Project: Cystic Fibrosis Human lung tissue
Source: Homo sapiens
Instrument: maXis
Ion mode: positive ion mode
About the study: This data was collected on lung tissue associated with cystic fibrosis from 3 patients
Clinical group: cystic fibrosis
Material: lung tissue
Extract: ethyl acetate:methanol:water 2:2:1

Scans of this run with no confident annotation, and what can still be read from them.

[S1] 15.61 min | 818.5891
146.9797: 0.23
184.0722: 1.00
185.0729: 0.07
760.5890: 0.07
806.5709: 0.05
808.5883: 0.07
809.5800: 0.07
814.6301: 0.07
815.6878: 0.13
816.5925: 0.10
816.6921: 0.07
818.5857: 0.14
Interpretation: Tentatively the lipid PC 36:2;O2 (C44H84NO10P, [M+H]+). This spectrum alone may not be enough to confirm it. (p = 0.54)

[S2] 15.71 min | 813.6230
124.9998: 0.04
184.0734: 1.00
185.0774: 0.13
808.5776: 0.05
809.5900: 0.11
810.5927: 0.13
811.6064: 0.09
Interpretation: Tentatively the lipid PC 38:3 (C46H86NO8P, [M+H]+). The selected precursor is its M+1 isotope peak. (p = 0.58)

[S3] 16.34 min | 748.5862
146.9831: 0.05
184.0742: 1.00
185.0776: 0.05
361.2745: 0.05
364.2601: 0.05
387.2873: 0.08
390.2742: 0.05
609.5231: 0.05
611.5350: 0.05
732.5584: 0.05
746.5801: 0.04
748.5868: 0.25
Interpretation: C41H83NO8P+; most likely C41H82NO8P as [M+H]+. No structure assigned. (p = 0.89).
Fragment ions: m/z 609.5231 C34H74O6P+; m/z 390.2742 C20H41NO4P+; m/z 387.2873 C25H39O3+; m/z 361.2745 C23H37O3+

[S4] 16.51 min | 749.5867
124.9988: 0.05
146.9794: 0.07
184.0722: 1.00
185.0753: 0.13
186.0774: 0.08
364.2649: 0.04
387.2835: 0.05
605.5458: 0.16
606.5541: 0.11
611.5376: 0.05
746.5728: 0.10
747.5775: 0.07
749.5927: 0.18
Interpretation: Probably PC 33:0, C41H82NO8P, as [M+H]+. The selected precursor is its M+1 isotope peak. (p = 0.82)

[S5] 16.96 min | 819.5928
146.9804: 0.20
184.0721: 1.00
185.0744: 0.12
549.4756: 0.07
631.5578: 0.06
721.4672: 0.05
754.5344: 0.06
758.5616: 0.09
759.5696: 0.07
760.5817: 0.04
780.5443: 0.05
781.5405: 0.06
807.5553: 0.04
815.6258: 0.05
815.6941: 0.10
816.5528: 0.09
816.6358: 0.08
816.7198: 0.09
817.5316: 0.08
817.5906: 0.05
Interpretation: Lipid PC 36:2;O2 (C44H84NO10P, [M+H]+); chains and positions are not fixed. The selected precursor is its M+1 isotope peak. (p = 0.90)

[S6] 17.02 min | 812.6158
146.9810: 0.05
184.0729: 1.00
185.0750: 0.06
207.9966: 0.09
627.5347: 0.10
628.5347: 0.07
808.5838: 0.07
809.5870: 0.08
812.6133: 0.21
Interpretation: C46H87NO8P+; most likely C46H86NO8P as [M+H]+. No structure assigned. (p = 0.98).
Fragment ions: m/z 812.6133 precursor; m/z 627.5347 C41H71O4+

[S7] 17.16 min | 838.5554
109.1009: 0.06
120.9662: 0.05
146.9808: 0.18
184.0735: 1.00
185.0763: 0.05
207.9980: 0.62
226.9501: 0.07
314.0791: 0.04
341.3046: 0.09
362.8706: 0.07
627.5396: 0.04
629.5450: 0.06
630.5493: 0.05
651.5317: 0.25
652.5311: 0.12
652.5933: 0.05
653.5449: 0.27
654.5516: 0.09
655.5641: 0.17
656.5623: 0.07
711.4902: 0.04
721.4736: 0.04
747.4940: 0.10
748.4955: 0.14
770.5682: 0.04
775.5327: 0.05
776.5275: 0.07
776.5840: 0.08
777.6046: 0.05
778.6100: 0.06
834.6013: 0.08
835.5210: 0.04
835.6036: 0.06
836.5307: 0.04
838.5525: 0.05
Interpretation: Probably PS 40:5, C46H80NO10P, as [M+H]+. (p = 0.76).
Fragment ions: m/z 838.5525 precursor; m/z 747.4940 C43H72O8P+ loss of C3H9NO2; m/z 711.4902 C40H72O8P+; m/z 656.5623 C42H74NO4+; m/z 655.5641 C43H75O4+; m/z 654.5516 C39H77NO4P+; m/z 341.3046 C21H41O3+; m/z 207.9980 C5H7NO6P+; m/z 109.1009 C8H13+
